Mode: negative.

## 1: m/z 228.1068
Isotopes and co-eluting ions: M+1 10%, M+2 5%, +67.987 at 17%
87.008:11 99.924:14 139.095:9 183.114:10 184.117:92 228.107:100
Ion formula C10H15N2O4-; adduct and structure open. What was isolated is the M+1 isotope of that ion. Elutes at 83 s. Energy setting: 57.

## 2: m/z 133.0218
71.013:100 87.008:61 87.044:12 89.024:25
No annotation. The spectrum may be mixed. Elutes at 82 s. Energy setting: 57.

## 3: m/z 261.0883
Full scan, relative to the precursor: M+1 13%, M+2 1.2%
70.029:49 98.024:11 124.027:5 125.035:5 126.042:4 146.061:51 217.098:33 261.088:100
Tentatively O=C(O)CC1NC(=O)C(Cc2ccccc2)NC1=O or a related isomer (C13H14N2O4, [M-H]-). Elutes at 82 s. Energy setting: 57.
Fragment ions: 70.029 = C3H4NO- loss of C10H9NO3; 98.024 = C4H4NO2- loss of C9H9NO2; 125.035 = C5H5N2O2- loss of C8H8O2; 146.061 = C9H8NO- loss of C4H5NO3; 217.098 = C12H13N2O2- loss of CO2; 261.088 = C13H13N2O4- (precursor)
Candidates for C13H14N2O4 [M-H]-, with the chance of each: 0.67 O=C(O)CC1NC(=O)C(Cc2ccccc2)NC1=O; 0.05 6-amino-3-benzyl-1,4-oxazocane-2,5,8-trione, NC1CC(=O)OC(=O)C(Cc2ccccc2)NC1=O; 0.28 none of these

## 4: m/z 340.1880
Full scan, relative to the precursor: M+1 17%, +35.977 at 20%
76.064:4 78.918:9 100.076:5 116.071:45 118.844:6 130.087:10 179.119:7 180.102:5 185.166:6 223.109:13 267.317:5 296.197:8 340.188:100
Ion formula C16H26N3O5-; adduct and structure open. This scan alone may not settle the call. Elutes at 79 s. Energy setting: 57.
Fragment ions: 100.076 = C5H10NO-; 116.071 = C5H10NO2-; 130.087 = C6H12NO2-; 179.119 = C10H15N2O- loss of C6H11NO4; 180.102 = C10H14NO2- loss of C6H12N2O3; 185.166 = C10H21N2O- loss of C6H5NO4; 223.109 = C11H15N2O3- loss of C5H11NO2; 296.197 = C15H26N3O3- loss of CO2; 340.188 = C16H26N3O5- (precursor)

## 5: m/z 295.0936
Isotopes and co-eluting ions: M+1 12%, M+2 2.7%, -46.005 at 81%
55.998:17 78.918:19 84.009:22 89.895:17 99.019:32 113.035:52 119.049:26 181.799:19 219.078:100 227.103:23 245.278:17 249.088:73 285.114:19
Ion formula probably C13H15N2O6-. Elutes at 85 s. Energy setting: 57.
Fragment ions: 84.009 = C3H2NO2-; 99.019 = C3H3N2O2- loss of C10H12O4; 113.035 = C4H5N2O2- loss of C9H10O4; 119.049 = C8H7O- loss of C5H8N2O5; 219.078 = C11H11N2O3- loss of C2H4O3; 249.088 = C12H13N2O4- loss of CH2O2

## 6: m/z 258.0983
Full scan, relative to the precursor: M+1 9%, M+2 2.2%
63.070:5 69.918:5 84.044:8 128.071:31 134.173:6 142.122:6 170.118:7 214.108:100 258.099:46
Ion formula probably C11H16NO6-. Elutes at 85 s. Energy setting: 57.
Fragment ions: 84.044 = C4H6NO- loss of C7H10O5; 128.071 = C6H10NO2- loss of C5H6O4; 142.122 = C8H16NO- loss of C3O5; 170.118 = C9H16NO2- loss of C2O4; 214.108 = C10H16NO4- loss of CO2; 258.099 = C11H16NO6- (precursor)
Candidates for C11H17NO6 [M-H]-, with the chance of each: 0.05 2-(oxane-2-carbonylamino)pentanedioic acid, O=C(O)CCC(NC(=O)C1CCCCO1)C(=O)O; 0.04 O=C(O)CCC(C(=O)O)N1CCCCC1C(=O)O (in silico); 0.04 2-[(2-methyloxolane-2-carbonyl)amino]pentanedioic acid, CC1(C(=O)NC(CCC(=O)O)C(=O)O)CCCO1; 0.87 none of these

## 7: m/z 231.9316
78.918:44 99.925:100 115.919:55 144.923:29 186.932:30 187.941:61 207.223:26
Likely inorganic or metal-containing ion. Elutes at 81 s. Energy setting: 57.

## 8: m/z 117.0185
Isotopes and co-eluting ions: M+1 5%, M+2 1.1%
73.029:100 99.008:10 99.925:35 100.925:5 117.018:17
Likely Succinic acid, O=C(O)CCC(=O)O (C4H6O4, [M-H]-). Elutes at 82 s. Energy setting: 57.
Fragment ions: 73.029 = C3H5O2- loss of CO2; 99.008 = C4H3O3- loss of H2O; 117.018 = C4H5O4- (precursor)
Candidates for C4H6O4 [M-H]-, with the chance of each: 0.75 Succinic acid, O=C(O)CCC(=O)O; 0.25 none of these

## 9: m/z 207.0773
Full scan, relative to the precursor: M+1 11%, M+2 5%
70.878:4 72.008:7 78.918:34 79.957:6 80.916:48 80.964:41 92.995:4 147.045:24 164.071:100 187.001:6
Likely N-carbamoylphenylalanine, NC(=O)NC(Cc1ccccc1)C(=O)O (C10H12N2O3, [M-H]-). Likely class: Carboxylic acids and derivatives. Elutes at 80 s. Energy setting: 57.
Fragment ions: 72.008 = C2H2NO2- loss of C8H9NO; 147.045 = C9H7O2- from *C(Cc1ccccc1)C(=O)O; 164.071 = C9H10NO2- loss of HNCO
Candidates for C10H12N2O3 [M-H]-, with the chance of each: 0.77 N-carbamoylphenylalanine, NC(=O)NC(Cc1ccccc1)C(=O)O; 0.23 none of these

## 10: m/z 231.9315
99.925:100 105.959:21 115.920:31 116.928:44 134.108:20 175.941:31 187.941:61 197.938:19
Likely inorganic or metal-containing ion. Elutes at 86 s. Energy setting: 57.

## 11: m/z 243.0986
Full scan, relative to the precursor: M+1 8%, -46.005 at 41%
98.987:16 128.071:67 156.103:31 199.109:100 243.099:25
Ion formula probably C10H15N2O5-. Elutes at 79 s. Energy setting: 57.
Fragment ions: 128.071 = C6H10NO2- loss of C4H5NO3; 156.103 = C8H14NO2- loss of C2HNO3; 199.109 = C9H15N2O3- loss of CO2; 243.099 = C10H15N2O5- (precursor)

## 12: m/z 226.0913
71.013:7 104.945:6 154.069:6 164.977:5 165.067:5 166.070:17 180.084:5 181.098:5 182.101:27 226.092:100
Ion formula probably C10H13N2O4-. What was isolated is the M+1 isotope of that ion. Elutes at 81 s. Energy setting: 57.

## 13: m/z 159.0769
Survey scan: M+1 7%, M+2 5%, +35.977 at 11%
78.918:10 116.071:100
[M-H]- of C6H12N2O3; best candidate, uncertain: N-carbamoyl-valine, CC(C)C(NC(N)=O)C(=O)O. Elutes at 81 s. Energy setting: 57.
Fragment ions: 116.071 = C5H10NO2- loss of HNCO
Candidates for C6H12N2O3 [M-H]-, with the chance of each: 0.62 N-carbamoyl-valine, CC(C)C(NC(N)=O)C(=O)O; 0.38 none of these

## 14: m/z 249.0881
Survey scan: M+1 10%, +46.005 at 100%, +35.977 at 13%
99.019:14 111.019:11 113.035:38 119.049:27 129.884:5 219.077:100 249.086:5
Likely Cyclo-(D-seryl-tyrosyl), O=C1NC(Cc2ccc(O)cc2)C(=O)NC1CO or a close isomer (C12H14N2O4, [M-H]-). Likely class: Carboxylic acids and derivatives. Elutes at 85 s. Energy setting: 57.
Fragment ions: 99.019 = C3H3N2O2- loss of C9H10O2; 111.019 = C4H3N2O2- loss of C8H10O2; 113.035 = C4H5N2O2- loss of C8H8O2; 119.049 = C8H7O- loss of C4H6N2O3; 219.077 = C11H11N2O3- loss of CH2O; 249.086 = C12H13N2O4- (precursor)
Candidates for C12H14N2O4 [M-H]-, with the chance of each: 0.74 Cyclo-(D-seryl-tyrosyl), O=C1NC(Cc2ccc(O)cc2)C(=O)NC1CO; 0.26 none of these

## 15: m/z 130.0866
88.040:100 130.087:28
C6H12NO2-; most likely C6H13NO2 as [M-H]-. No structure assigned. This scan alone may not settle the call. The spectrum may be mixed. Elutes at 84 s. Energy setting: 57.
Fragment ions: 88.040 = C3H6NO2- loss of C3H6; 130.087 = C6H12NO2- (precursor)

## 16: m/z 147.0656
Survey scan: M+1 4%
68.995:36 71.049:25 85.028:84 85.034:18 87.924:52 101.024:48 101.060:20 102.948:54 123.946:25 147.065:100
Ion formula probably C6H11O4-. Elutes at 83 s. Energy setting: 57.

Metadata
MS platform: Thermo Q Exactive HF hybrid Orbitrap
Sample: material: bacterial growth medium; dose: 20 µM; run type: medium control; medium: Brain Heart Infusion; treatment: Mefloquinehydrochloride; sample source: bacterial growth media
Project: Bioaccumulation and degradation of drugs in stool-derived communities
